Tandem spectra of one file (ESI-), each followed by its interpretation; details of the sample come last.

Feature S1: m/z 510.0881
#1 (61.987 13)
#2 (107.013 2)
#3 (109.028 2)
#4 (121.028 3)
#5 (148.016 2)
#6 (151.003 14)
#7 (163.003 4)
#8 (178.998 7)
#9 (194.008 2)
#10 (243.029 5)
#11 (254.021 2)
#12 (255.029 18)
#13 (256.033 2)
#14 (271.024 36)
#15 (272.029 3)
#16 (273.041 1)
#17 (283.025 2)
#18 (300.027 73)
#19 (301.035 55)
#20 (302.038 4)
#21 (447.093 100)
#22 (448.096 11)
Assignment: Tentative composition C21H20NO14-. CE 27.5.
Peaks: 301.035 C15H9O7-; 300.027 C15H8O7-•; 243.029 C13H7O5-

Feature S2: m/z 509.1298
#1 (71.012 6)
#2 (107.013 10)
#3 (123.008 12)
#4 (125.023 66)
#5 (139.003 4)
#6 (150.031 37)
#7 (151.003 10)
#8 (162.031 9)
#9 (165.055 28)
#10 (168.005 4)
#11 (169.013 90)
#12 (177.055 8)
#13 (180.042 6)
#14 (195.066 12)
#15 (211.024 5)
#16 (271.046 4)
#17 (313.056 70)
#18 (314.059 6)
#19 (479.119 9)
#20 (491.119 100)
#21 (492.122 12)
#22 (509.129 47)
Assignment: Losses from the precursor: H2O to 491.119. Fragments with one fitting formula: 150.031 C6H4N3O2-. No confident formula. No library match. CE 27.5.

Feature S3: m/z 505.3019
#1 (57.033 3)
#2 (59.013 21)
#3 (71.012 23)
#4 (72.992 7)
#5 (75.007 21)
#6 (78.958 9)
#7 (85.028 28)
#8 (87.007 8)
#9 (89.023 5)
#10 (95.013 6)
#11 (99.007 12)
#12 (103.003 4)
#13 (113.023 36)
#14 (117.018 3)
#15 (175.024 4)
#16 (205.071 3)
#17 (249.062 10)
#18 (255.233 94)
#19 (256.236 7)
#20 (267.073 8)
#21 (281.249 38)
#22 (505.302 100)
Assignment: Tentative composition C25H45O10-. This spectrum alone may not be enough to confirm it. CE 27.5.
Peaks: 505.302 precursor; 281.249 C18H33O2-; 267.073 C9H15O9-; 255.233 C16H31O2-; 249.062 C9H13O8-; 175.024 C6H7O6-

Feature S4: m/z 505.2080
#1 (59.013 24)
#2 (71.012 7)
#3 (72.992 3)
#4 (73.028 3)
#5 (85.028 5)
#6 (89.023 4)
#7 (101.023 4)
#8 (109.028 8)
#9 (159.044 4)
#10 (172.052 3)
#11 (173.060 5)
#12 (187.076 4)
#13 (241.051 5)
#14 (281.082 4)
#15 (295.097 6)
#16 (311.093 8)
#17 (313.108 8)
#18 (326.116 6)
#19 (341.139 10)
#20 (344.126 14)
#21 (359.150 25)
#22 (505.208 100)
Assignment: [M-H]- of C26H34O10; a weak lead is Aviculin, COc1cc(C2c3cc(O)c(OC)cc3CC(CO)C2COC2OC(C)C(O)C(O)C2O)ccc1O or something close to it. CE 27.5.
Peaks: 505.208 precursor; 359.150 C20H23O6-; 344.126 C19H20O6-•; 341.139 C20H21O5-; 326.116 C19H18O5-•; 313.108 C18H17O5-; 311.093 C18H15O5-; 295.097 C18H15O4-; 281.082 C17H13O4-; 241.051 C14H9O4-; 187.076 C12H11O2-; 172.052 C11H8O2-•; 159.044 C10H7O2-
Ranked candidates for C26H34O10 [M-H]-: 18% Aviculin, COc1cc(C2c3cc(O)c(OC)cc3CC(CO)C2COC2OC(C)C(O)C(O)C2O)ccc1O; 6% COc1cc(C2c3cc(O)c(OC)cc3CC(COC3OC(C)C(O)C(O)C3O)C2CO)ccc1O (in silico); 76% other

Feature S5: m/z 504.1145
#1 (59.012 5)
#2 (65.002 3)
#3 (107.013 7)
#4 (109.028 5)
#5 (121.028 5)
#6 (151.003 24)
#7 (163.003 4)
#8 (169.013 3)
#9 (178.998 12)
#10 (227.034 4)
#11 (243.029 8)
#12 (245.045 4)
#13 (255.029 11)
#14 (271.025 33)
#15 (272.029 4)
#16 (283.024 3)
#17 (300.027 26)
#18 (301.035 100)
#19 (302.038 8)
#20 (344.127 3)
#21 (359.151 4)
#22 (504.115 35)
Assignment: Likely formula C23H23NO12 ([M-H]-, ion C23H22NO12-). Likely class: Flavonoids. CE 27.5.
Peaks: 504.115 precursor; 301.035 C15H9O7-; 300.027 C15H8O7-•; 243.029 C13H7O5-
Ranked candidates for C23H23NO12 [M-H]-: 14% CC(=O)NC1C(O)C(CO)OC(Oc2c(-c3ccc(O)c(O)c3)oc3cc(O)cc(O)c3c2=O)C1O; 6% CC(=O)NC1C(Oc2c(-c3ccc(O)c(O)c3)oc3cc(O)cc(O)c3c2=O)OC(CO)C(O)C1O; 80% other

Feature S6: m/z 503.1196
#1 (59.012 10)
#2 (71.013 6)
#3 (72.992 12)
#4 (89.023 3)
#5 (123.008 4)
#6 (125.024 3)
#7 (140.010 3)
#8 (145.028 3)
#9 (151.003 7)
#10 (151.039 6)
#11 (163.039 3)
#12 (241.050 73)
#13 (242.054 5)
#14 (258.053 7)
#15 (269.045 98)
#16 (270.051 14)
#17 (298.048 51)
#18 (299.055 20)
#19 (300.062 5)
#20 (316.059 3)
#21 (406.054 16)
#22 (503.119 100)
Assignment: Likely formula C24H24O12 ([M-H]-, ion C24H23O12-). CE 27.5.
Peaks: 503.119 precursor; 406.054 C18H14O11-•; 299.055 C16H11O6-; 298.048 C16H10O6-•; 269.045 C15H9O5-; 241.050 C14H9O4-

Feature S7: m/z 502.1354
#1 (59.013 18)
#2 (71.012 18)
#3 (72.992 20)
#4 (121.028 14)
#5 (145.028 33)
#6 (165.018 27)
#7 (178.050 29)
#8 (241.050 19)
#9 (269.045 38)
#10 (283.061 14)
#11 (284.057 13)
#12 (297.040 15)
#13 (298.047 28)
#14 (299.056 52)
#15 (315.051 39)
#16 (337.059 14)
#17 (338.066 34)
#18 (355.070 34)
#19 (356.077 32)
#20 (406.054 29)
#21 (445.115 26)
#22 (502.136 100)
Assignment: Losses from the precursor: C6H10O4 to 356.077, C8H13NO5 to 299.056. No confident formula. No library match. CE 27.5.

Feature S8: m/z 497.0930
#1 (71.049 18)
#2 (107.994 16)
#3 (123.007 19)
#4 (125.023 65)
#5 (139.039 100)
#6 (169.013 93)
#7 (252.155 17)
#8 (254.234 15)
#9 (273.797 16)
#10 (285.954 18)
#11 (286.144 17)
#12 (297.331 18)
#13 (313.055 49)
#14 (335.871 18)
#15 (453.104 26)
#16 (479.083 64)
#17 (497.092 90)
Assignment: Losses from the precursor: H2O to 479.083, CO2 to 453.104. No confident formula. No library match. CE 27.5.

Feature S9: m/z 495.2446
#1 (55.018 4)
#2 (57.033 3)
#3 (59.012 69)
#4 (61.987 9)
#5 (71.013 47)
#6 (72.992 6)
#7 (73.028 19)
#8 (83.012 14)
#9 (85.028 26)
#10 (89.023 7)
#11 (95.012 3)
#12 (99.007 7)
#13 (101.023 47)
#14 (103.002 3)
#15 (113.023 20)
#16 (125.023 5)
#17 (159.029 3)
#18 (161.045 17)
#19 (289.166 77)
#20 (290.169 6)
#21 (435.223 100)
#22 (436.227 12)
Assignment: Tentative composition C22H39O12-. This spectrum alone may not be enough to confirm it. CE 27.5.

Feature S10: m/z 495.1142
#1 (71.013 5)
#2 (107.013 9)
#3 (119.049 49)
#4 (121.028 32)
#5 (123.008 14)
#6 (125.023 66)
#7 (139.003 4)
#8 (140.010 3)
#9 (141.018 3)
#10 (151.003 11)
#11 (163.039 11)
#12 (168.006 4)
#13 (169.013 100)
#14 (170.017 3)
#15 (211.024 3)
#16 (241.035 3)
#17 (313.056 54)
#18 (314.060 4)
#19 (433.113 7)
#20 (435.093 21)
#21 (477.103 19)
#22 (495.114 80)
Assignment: Losses from the precursor: H2O to 477.103, C2H4O2 to 435.093. No confident formula. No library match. CE 27.5.

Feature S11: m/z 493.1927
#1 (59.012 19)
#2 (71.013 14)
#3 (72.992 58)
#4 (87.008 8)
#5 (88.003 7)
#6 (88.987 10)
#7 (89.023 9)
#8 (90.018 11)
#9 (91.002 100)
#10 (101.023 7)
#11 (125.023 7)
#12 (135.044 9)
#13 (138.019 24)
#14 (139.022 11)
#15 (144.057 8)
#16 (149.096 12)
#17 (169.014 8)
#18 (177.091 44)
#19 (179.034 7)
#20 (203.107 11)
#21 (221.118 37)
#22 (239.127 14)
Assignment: Ion formula C21H33O13-; adduct and structure open. CE 27.5.

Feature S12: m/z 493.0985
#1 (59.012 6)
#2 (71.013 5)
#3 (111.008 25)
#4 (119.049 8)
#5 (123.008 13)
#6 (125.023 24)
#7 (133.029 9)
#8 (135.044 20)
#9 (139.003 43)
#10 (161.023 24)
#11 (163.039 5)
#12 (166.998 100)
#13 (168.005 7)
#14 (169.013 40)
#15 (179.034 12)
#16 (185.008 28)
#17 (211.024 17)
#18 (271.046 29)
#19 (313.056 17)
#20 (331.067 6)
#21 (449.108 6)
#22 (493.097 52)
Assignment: [M-H]- of C22H22O13; a weak lead is 1-O-caffeoyl-(6-O-galloyl)-beta-d-glucopyranose, O=C(C=Cc1ccc(O)c(O)c1)OC1OC(COC(=O)c2cc(O)c(O)c(O)c2)C(O)C(O)C1O or something close to it. CE 27.5.
Peaks: 493.097 precursor; 449.108 C21H21O11-; 331.067 C13H15O10-; 313.056 C13H13O9-; 271.046 C11H11O8-; 211.024 C9H7O6-; 185.008 C7H5O6-; 179.034 C9H7O4-; 163.039 C9H7O3-; 161.023 C9H5O3-; 133.029 C8H5O2-
Ranked candidates for C22H22O13 [M-H]-: 15% 1-O-caffeoyl-(6-O-galloyl)-beta-d-glucopyranose, O=C(C=Cc1ccc(O)c(O)c1)OC1OC(COC(=O)c2cc(O)c(O)c(O)c2)C(O)C(O)C1O; 85% other

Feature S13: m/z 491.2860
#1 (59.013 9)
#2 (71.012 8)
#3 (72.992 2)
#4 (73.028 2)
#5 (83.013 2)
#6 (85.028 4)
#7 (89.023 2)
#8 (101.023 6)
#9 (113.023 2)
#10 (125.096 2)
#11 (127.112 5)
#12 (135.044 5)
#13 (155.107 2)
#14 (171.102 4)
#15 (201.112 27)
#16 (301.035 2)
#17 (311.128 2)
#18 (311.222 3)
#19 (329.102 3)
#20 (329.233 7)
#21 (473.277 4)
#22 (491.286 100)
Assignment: Tentative composition C24H43O10-. This spectrum alone may not be enough to confirm it. CE 27.5.

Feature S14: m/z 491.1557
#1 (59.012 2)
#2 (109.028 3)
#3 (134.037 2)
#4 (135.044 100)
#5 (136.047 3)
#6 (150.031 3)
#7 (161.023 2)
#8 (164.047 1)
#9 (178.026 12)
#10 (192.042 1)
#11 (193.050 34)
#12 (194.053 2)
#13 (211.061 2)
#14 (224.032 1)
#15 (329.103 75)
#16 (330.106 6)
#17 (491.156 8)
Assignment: Likely formula C24H28O11 ([M-H]-, ion C24H27O11-). CE 27.5.
Peaks: 491.156 precursor; 329.103 C18H17O6-; 193.050 C10H9O4-; 178.026 C9H6O4-•

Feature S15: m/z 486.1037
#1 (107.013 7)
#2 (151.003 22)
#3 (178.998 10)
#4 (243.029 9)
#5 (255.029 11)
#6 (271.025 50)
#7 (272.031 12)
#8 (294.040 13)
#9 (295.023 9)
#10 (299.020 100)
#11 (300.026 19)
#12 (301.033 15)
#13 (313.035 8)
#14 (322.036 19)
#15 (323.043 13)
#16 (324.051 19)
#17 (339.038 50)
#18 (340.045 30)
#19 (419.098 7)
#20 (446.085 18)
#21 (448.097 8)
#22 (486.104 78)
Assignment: Losses from the precursor: C6H10O4 to 340.045, C6H10O5 to 324.051. No confident formula. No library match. CE 27.5.

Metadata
Organism listed for the study: Cheniella glauca
Instrument: Q Exactive
Study: Reference metabolome of Cheniella glauca, several tissues, redundant spectra removed
